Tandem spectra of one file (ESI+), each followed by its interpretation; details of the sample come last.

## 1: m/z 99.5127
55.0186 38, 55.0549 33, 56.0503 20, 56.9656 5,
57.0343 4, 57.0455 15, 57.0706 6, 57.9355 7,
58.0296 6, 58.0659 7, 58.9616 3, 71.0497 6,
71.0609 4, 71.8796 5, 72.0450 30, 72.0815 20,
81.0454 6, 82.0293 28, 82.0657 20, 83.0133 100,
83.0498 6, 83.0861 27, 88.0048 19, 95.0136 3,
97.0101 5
No formula scored well. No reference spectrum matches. It comes off at 4.4 min.

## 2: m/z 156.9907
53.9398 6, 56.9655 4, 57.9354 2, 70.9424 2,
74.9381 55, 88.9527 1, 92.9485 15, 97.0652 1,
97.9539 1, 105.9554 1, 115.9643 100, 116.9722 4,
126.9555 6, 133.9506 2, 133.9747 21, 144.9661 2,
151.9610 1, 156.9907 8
Reads as inorganic or metal-containing ion. It comes off at 4.4 min.

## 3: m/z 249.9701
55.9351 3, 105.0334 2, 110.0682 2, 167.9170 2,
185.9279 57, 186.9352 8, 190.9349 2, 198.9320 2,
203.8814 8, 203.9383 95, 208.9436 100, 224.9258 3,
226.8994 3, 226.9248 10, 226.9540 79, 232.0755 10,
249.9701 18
Reads as inorganic or metal-containing ion. It comes off at 4.5 min.

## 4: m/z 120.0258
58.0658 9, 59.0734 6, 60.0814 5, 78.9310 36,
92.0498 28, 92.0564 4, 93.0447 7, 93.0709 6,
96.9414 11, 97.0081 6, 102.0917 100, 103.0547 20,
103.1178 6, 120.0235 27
No formula scored well. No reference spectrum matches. It comes off at 4.5 min.

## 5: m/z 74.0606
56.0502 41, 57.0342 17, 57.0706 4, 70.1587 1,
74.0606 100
Neutral losses: NH3 to 57.0342, H2O to 56.0502. Best ion formula, uncertain: C3H8NO+. It comes off at 4.4 min.
Possible structures for C3H7NO [M+H]+ (probability): 2-aminoprop-2-en-1-ol, C=C(N)CO (0.15); N-Methylacetamide, CNC(C)=O (0.11); Propanamide, CCC(N)=O (0.09); 3-aminoprop-2-en-1-ol, NC=CCO (0.08); Aminoacetone, CC(=O)CN (0.07); none of these (0.50)

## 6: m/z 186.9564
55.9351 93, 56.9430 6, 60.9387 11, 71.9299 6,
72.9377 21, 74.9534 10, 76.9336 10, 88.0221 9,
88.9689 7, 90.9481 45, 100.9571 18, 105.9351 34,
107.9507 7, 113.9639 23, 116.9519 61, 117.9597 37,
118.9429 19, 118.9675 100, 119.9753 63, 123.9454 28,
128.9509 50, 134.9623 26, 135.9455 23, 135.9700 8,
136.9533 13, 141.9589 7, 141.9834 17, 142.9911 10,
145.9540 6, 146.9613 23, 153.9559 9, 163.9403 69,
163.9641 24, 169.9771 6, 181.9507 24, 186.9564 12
Reads as inorganic or metal-containing ion. It comes off at 4.5 min.

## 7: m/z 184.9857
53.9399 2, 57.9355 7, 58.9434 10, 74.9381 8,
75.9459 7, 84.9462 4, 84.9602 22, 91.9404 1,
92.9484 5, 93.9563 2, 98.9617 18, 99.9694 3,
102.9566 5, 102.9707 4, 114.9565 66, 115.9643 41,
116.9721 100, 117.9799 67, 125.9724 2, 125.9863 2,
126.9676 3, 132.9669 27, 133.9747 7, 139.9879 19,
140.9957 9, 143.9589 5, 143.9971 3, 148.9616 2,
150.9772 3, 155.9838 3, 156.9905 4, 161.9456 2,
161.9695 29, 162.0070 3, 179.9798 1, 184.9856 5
Reads as inorganic or metal-containing ion. It comes off at 4.5 min.

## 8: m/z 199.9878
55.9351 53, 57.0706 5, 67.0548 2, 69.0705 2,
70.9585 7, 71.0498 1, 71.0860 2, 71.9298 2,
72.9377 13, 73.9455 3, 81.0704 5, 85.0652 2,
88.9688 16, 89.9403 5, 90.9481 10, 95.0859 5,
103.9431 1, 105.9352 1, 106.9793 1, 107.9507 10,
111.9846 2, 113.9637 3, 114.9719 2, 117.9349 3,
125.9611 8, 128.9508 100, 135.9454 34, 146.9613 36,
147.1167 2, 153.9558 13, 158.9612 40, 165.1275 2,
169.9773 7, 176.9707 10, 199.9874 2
Reads as inorganic or metal-containing ion. It comes off at 4.4 min.

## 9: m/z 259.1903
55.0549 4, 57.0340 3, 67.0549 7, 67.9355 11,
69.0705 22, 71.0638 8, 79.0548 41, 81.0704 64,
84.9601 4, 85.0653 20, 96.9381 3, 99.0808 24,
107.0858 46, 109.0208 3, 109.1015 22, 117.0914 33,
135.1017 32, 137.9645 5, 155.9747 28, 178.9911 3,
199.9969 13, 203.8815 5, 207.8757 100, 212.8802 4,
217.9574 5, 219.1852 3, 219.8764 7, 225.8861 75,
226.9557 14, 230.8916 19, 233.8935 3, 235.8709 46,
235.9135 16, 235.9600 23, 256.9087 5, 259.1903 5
Ion formula C14H27O4+; adduct and structure open. This scan alone may not settle the call. It comes off at 4.4 min.

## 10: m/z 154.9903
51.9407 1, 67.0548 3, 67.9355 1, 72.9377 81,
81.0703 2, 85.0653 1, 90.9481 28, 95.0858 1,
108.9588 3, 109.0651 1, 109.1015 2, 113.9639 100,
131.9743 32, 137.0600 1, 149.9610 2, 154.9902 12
Reads as inorganic or metal-containing ion. It comes off at 4.5 min.

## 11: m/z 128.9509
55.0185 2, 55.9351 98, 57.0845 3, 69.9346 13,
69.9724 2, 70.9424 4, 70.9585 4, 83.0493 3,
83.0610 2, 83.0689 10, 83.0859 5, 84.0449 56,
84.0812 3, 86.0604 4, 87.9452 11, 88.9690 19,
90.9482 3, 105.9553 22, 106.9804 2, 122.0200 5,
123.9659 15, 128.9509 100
Reads as inorganic or metal-containing ion. It comes off at 4.4 min.

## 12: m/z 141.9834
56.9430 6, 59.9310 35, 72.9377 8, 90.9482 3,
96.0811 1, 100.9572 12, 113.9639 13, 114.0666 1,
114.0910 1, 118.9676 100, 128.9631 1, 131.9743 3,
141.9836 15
Reads as inorganic or metal-containing ion. It comes off at 4.4 min.

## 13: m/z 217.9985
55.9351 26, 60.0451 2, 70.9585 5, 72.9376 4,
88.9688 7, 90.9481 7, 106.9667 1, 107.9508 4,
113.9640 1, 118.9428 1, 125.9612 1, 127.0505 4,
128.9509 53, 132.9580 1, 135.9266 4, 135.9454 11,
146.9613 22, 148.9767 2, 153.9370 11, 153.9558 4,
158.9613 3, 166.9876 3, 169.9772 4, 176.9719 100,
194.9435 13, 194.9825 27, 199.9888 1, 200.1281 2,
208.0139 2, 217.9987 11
Reads as inorganic or metal-containing ion. It comes off at 4.5 min.

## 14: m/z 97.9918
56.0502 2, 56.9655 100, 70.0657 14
Reads as inorganic or metal-containing ion. This scan alone may not settle the call. It comes off at 4.4 min.

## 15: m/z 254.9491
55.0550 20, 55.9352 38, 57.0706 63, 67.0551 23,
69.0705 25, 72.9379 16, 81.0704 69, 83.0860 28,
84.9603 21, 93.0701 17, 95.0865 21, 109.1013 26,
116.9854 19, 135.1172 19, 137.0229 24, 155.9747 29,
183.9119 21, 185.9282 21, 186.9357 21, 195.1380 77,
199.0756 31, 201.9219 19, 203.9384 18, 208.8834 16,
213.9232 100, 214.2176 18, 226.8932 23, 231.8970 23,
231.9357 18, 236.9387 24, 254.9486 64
Likely iron adduct ion: FeC4H9NO6S+. This scan alone may not settle the call. It comes off at 4.4 min.

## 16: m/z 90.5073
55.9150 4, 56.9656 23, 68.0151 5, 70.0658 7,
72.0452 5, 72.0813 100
No formula scored well. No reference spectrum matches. It comes off at 4.4 min.

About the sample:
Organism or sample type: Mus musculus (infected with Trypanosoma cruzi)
MS platform: Q Exactive
Treatment: vehicle
Method: polar C18, positive mode, Q Exactive
Material: blood plasma
Latitude and longitude as deposited: 35.19 N, 97.44 W
Health: acute Chagas disease
Extract: methanol (100%)
Study: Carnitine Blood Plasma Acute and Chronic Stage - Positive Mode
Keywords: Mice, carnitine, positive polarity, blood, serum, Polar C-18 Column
